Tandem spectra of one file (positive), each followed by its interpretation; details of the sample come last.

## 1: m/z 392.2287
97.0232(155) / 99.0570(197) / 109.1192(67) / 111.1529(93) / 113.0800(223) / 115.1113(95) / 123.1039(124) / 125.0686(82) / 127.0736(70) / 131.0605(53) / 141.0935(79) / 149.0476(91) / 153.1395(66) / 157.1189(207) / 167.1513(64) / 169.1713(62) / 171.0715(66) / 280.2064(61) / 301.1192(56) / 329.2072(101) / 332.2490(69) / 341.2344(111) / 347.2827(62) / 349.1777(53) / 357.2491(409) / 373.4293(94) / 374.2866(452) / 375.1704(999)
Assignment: Small ions: 153.1395 C9H17N2+, 131.0605 C8H7N2+. Eluted at 5 s.

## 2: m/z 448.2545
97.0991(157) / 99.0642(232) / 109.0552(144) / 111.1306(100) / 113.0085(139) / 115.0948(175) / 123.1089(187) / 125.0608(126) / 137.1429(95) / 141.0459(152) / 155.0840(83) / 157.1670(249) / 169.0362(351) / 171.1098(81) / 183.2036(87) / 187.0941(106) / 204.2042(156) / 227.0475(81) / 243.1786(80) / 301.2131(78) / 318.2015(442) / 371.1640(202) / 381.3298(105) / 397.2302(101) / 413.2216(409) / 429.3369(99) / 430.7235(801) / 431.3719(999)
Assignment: Small ions: 125.0608 C7H9O2+. Eluted at 17 s.

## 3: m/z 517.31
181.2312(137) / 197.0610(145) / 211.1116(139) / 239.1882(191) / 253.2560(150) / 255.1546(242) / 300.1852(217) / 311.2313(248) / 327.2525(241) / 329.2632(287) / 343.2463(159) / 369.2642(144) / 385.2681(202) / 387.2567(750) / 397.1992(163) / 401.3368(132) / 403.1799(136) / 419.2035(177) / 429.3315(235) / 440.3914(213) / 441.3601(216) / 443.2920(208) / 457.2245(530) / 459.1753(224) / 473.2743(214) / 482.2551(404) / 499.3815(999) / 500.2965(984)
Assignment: Unknown. Eluted at 30 s.

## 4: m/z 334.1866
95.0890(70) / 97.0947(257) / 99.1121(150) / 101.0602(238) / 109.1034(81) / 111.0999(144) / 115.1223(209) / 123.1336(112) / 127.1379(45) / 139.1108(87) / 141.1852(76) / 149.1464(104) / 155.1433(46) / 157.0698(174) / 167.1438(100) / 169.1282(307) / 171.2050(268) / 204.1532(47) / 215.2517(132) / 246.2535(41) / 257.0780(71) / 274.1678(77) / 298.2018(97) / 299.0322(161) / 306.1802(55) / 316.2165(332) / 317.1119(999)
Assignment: Small ions: 167.1438 C11H19O+, 115.1223 C6H15N2+, 101.0602 C5H9O2+. Eluted at 50 s.

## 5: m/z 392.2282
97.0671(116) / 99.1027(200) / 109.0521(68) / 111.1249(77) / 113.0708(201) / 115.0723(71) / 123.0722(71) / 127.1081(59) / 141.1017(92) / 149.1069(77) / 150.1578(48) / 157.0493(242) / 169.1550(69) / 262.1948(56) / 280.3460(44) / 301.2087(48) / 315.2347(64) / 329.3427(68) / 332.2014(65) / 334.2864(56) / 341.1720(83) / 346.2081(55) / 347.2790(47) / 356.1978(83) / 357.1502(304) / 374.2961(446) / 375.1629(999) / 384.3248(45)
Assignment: Small ions: 149.1069 C9H13N2+, 113.0708 C5H9N2O+. Eluted at 87 s.

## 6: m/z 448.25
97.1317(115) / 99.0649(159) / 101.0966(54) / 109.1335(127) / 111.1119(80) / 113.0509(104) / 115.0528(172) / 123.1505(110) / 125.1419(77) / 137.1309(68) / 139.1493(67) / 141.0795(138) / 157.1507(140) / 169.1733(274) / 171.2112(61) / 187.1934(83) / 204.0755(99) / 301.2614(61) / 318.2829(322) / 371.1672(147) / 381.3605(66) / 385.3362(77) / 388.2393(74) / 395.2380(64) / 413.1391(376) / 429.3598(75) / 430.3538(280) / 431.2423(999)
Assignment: Small ions: 171.2112 C12H27+, 139.1493 C10H19+, 101.0966 C6H13O+. Eluted at 123 s.

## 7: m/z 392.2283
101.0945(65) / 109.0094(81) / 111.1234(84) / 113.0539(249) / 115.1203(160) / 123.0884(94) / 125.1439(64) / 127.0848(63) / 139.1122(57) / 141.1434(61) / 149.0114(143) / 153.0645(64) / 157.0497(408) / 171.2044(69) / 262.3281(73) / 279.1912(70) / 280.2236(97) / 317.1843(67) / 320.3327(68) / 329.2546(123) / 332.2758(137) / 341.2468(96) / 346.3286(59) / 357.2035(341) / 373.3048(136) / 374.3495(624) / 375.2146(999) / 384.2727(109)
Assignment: Small ions: 139.1122 C9H15O+. Eluted at 150 s.

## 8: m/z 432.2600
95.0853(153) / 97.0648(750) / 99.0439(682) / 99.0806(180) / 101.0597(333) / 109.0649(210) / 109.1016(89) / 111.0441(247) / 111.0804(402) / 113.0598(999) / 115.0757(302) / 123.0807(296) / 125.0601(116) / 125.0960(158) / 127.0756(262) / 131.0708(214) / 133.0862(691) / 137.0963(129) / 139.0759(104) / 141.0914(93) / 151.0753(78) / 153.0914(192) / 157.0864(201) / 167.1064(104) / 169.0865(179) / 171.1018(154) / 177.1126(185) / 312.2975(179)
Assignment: Small ions: 157.0864 C8H13O3+, 131.0708 C6H11O3+, 109.1016 C8H13+, 95.0853 C7H11+. Eluted at 150 s.

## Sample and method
Acquired on: LTQ Velos ETD
Study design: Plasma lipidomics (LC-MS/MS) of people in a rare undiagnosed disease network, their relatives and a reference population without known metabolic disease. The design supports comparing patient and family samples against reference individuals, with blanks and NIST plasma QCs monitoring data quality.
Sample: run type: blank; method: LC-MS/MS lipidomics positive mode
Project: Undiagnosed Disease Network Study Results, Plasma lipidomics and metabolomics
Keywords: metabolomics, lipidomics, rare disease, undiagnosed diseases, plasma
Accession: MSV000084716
